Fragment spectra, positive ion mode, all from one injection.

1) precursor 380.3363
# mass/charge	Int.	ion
57.0706	28	C4H9+
71.0861	24	C5H11+
85.1016	21	C6H13+
89.0601	100
90.0634	2
99.1168	2
107.0701	6	C4H11O3+
133.0858	27
195.1222	7	C8H19O5+
Interpretation: Likely 3,6,9,12-Tetraoxatetracosan-1-ol, CCCCCCCCCCCCOCCOCCOCCOCCO or a close isomer (C20H42O5, [M+NH4]+). Observed at 1216 s.
Ranked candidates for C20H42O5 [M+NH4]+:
  3,6,9,12-Tetraoxatetracosan-1-ol, CCCCCCCCCCCCOCCOCCOCCOCCO, p=81%
  2-[2-[2-[2-(5-methylundecoxy)ethoxy]ethoxy]ethoxy]ethanol, CCCCCCC(C)CCCCOCCOCCOCCOCCO, p=5%
  not listed, p=14%

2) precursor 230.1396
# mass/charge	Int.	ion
82.0657	3	C5H8N+
107.0604	2	C6H7N2+
124.0870	7	C6H10N3+
129.0542	1
148.0863	5	C8H10N3+ (loss of C4H6N2)
149.0705	2	C6H7N5+•
149.0821	2	C7H9N4+ (loss of C5H7N)
172.0862	1
189.1126	4
190.0972	2
213.1128	2
230.1394	100	C12H16N5+ precursor
Interpretation: The ion is C12H16N5+. Class: Diazines. This scan alone may not settle the call. Observed at 1283 s.

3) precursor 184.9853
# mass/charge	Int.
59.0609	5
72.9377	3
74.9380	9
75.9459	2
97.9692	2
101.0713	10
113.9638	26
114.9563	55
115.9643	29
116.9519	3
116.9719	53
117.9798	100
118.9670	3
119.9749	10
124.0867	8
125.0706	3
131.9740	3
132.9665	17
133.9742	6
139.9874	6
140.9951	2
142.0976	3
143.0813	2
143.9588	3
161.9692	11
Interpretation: Reads as inorganic or metal-containing ion. Observed at 1298 s.

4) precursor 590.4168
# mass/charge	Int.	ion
55.0549	25	C4H7+
57.0343	8	C3H5O+
57.0706	29	C4H9+
62.0608	15	C2H8NO+
67.0549	44	C5H7+
69.0705	38	C5H9+
71.0862	11	C5H11+
79.0547	10	C6H7+
81.0703	73	C6H9+
83.0861	46	C6H11+
85.1014	14	C6H13+
91.0544	12	C7H7+
93.0702	26	C7H9+
95.0858	67	C7H11+
97.0652	15	C6H9O+
97.1015	33	C7H13+
105.0701	12	C8H9+
107.0859	14	C8H11+
109.1015	47	C8H13+
119.0856	23	C9H11+
121.1014	48	C9H13+
123.1169	9	C9H15+
129.0546	100	C6H9O3+
133.1010	38	C10H13+
135.1170	13	C10H15+
147.1163	11	C11H15+
161.1326	11	C12H17+
357.3506	21
Interpretation: C31H61NO7P+; most likely C31H60NO7P as [M+H]+. No structure assigned. Observed at 1293 s.

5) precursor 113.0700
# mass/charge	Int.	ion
54.0345	14	C3H4N+ (loss of C2H5NO)
55.0549	3
56.0502	6	C3H6N+ (loss of C2H3NO)
58.0658	5	C3H8N+ (loss of C2HNO)
59.0372	2
59.0610	6	C2H7N2+ (loss of C3H2O)
60.0450	6	C2H6NO+ (loss of C3H3N)
68.0501	8	C4H6N+ (loss of CH3NO)
69.0452	2
70.0657	44	C4H8N+ (loss of HNCO)
71.0610	19	C3H7N2+ (loss of C2H2O)
72.0451	5	C3H6NO+ (loss of C2H3N)
72.0813	11
73.0474	3
83.0608	100	C4H7N2+ (loss of CH2O)
84.0639	5
85.0764	7	C4H9N2+ (loss of CO)
91.0578	3
94.0654	2
95.0607	12	C5H7N2+ (loss of H2O)
96.0810	10
97.0763	8
111.0555	3
111.0669	3
111.0917	38
113.0710	15	C5H9N2O+ precursor
Interpretation: C5H9N2O+; most likely C5H8N2O as [M+H]+. No structure assigned. Observed at 1245 s.

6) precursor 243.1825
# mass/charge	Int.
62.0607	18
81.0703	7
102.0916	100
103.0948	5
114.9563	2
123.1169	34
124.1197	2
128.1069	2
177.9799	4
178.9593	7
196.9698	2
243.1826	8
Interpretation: By mass alone: 123.1169 C9H15+, 102.0916 C5H12NO+, 81.0703 C6H9+, 62.0607 C2H8NO+. Observed at 1292 s.

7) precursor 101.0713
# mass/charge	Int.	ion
58.0294	3
59.0610	100	C2H7N2+ (loss of C2H2O)
60.0450	11	C2H6NO+ (loss of C2H3N)
60.0644	2
101.0712	7	C4H9N2O+ precursor
Interpretation: C4H9N2O+; most likely C4H8N2O as [M+H]+. No structure assigned. Observed at 1284 s.
Ranked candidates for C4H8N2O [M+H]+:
  N-(1-aminoethylidene)acetamide, CC(=O)N=C(C)N, p=20%
  N-(methyliminomethyl)acetamide, CN=CNC(C)=O, p=5%
  not listed, p=75%

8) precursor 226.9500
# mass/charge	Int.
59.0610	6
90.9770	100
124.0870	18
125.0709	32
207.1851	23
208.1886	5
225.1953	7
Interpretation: Not annotated. Observed at 1277 s.

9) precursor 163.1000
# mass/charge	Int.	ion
54.0345	35	C3H4N+
59.0611	2
60.0451	14
81.0451	52	C4H5N2+ (loss of C4H6N2)
82.0529	100
83.0244	12
83.0562	4
83.0607	34	C4H7N2+ (loss of C4H4N2)
95.0606	7	C5H7N2+ (loss of C3H4N2)
97.0763	2
98.0715	2
105.0701	27
107.0604	5	C6H7N2+ (loss of C2H4N2)
110.0710	2
120.0555	8	C6H6N3+ (loss of C2H5N)
120.0807	45
121.0635	8
121.0758	6	C7H9N2+ (loss of CH2N2)
121.0842	5
122.0712	63	C6H8N3+ (loss of C2H3N)
123.0792	91	C6H9N3+•
124.0505	5
124.0872	31	C6H10N3+ (loss of C2HN)
136.0867	11	C7H10N3+ (loss of HCN)
140.0812	7
147.0912	6
148.0866	28
163.0973	68	C8H11N4+ precursor
Interpretation: Tentative composition C8H11N4+. Observed at 1252 s.

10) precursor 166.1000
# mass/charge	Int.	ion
107.0606	33	C6H7N2+ (loss of C2H5NO)
124.0869	100	C6H10N3+ (loss of C2H2O)
125.0709	7	C6H9N2O+ (loss of C2H3N)
125.0905	6
148.0866	41	C8H10N3+ (loss of H2O)
149.0902	4
166.0971	24	C8H12N3O+ precursor
Interpretation: C8H12N3O+; most likely C8H11N3O as [M+H]+. No structure assigned. Observed at 1278 s.
Ranked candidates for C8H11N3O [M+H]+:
  CC(=O)Nc1ccc(C)c(N)n1 (in silico), p=8%
  N-(2,4-diaminophenyl)acetamide, CC(=O)Nc1ccc(N)cc1N, p=8%
  CC(=O)Nc1nc(N)ccc1C (in silico), p=4%
  CC(=O)Nc1cc(C)cc(N)n1 (in silico), p=4%
  not listed, p=76%

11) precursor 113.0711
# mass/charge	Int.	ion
54.0346	14	C3H4N+ (loss of C2H5NO)
56.0503	5	C3H6N+ (loss of C2H3NO)
59.0612	3
60.0452	7	C2H6NO+ (loss of C3H3N)
68.0500	7	C4H6N+ (loss of CH3NO)
70.0657	39	C4H8N+ (loss of HNCO)
71.0610	17	C3H7N2+ (loss of C2H2O)
72.0451	4	C3H6NO+ (loss of C2H3N)
72.0813	11
73.0474	5
83.0608	100	C4H7N2+ (loss of CH2O)
84.0642	5
85.0764	6	C4H9N2+ (loss of CO)
91.0577	3
95.0607	12	C5H7N2+ (loss of H2O)
96.0811	11
97.0762	6
111.0676	2
111.0918	34
113.0709	11	C5H9N2O+ precursor
Interpretation: C5H9N2O+; most likely C5H8N2O as [M+H]+. No structure assigned. Observed at 1219 s.

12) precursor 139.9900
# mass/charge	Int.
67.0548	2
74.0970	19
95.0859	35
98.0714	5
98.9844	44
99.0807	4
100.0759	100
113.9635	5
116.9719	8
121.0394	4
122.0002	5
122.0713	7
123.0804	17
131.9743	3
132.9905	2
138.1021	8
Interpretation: No annotation. Observed at 1294 s.

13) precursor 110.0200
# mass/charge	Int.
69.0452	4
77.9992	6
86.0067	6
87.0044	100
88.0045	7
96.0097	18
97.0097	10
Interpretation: Reads as magnesium adduct ion (MgC2H4N3O+). This scan alone may not settle the call. Observed at 1290 s.

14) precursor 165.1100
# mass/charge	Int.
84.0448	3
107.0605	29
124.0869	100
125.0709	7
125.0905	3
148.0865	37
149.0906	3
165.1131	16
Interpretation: Unassigned. Observed at 1280 s.

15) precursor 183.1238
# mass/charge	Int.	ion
58.0659	2
59.0611	26	C2H7N2+
84.0448	22	C4H6NO+ (loss of C4H9N3)
97.0762	3
99.0556	2
101.0347	7
101.0712	39	C4H9N2O+ (loss of C4H6N2)
124.0869	64	C6H10N3+ (loss of C2H5NO)
125.0709	100	C6H9N2O+ (loss of C2H6N2)
126.0744	6
140.0814	2
142.0972	34	C6H12N3O+ (loss of C2H3N)
183.1236	18	C8H15N4O+ precursor
Interpretation: Tentative composition C8H15N4O+. Another ion of the same compound would help confirm this. Observed at 1261 s.

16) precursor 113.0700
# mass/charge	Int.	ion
54.0345	13	C3H4N+ (loss of C2H5NO)
55.0550	3
56.0502	6	C3H6N+ (loss of C2H3NO)
58.0659	4
59.0372	3
59.0611	5	C2H7N2+ (loss of C3H2O)
60.0451	9	C2H6NO+ (loss of C3H3N)
68.0500	9	C4H6N+ (loss of CH3NO)
69.0453	4
70.0657	47	C4H8N+ (loss of HNCO)
71.0609	21	C3H7N2+ (loss of C2H2O)
72.0450	4	C3H6NO+ (loss of C2H3N)
72.0813	10
73.0473	4
83.0608	100	C4H7N2+ (loss of CH2O)
84.0639	6
85.0764	7	C4H9N2+ (loss of CO)
86.0604	3
91.0578	6
94.0654	3
95.0607	13	C5H7N2+ (loss of H2O)
96.0811	10
97.0763	8
111.0555	4
111.0669	4
111.0917	40
113.0710	13	C5H9N2O+ precursor
Interpretation: C5H9N2O+; most likely C5H8N2O as [M+H]+. No structure assigned. Observed at 1190 s.

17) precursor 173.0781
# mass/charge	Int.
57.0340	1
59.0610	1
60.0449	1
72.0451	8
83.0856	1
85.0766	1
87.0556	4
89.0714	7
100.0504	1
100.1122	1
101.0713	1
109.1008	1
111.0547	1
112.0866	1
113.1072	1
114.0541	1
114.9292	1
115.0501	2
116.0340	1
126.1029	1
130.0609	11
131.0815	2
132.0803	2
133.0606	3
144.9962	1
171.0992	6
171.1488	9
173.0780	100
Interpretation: By mass alone: 131.0815 C5H11N2O2+, 116.0340 C4H6NO3+, 115.0501 C4H7N2O2+, 112.0866 C5H10N3+, 101.0713 C4H9N2O+, 100.0504 C3H6N3O+. Observed at 1177 s.

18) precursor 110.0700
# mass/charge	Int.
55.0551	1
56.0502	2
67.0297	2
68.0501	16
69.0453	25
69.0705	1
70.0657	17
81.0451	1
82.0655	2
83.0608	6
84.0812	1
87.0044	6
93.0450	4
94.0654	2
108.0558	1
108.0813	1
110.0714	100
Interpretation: Losses from the precursor: NH3 to 93.0450, HCN to 83.0608. By mass alone: 108.0558 C5H6N3+, 93.0450 C5H5N2+, 83.0608 C4H7N2+, 82.0655 C5H8N+, 69.0453 C3H5N2+, 68.0501 C4H6N+, 67.0297 C3H3N2+, 56.0502 C3H6N+. Observed at 1188 s.

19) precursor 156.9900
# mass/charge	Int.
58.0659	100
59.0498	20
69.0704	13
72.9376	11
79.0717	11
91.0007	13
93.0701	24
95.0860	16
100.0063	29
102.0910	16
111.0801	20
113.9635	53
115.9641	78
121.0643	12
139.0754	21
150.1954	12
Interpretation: Not annotated. Observed at 1296 s.

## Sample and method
Acquired on: Q Exactive
Preparation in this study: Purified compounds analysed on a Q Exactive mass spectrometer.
This injection: method: Q Exactive; run type: standard
Data set: Theonella swinhoei standards
